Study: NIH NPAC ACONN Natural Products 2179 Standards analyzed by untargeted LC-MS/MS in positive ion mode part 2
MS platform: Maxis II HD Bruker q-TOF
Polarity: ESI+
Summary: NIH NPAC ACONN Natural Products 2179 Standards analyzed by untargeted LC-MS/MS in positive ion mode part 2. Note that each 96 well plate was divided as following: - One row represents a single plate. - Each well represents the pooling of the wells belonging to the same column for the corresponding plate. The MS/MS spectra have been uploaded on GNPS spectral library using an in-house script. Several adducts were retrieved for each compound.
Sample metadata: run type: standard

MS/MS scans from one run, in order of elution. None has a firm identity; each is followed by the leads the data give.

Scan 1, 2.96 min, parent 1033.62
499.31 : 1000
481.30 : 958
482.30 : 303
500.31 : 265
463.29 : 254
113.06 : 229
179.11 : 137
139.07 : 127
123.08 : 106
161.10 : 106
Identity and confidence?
Best ion formula, uncertain: C60H89O14+.

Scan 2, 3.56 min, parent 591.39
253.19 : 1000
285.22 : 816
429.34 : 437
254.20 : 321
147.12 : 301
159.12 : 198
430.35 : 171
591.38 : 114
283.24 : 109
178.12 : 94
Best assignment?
Best ion formula, uncertain: C34H55O8+.

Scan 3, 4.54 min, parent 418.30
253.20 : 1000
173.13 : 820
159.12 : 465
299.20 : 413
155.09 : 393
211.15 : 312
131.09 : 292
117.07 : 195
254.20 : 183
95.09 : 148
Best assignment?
Best ion formula, uncertain: C25H40NO4+.
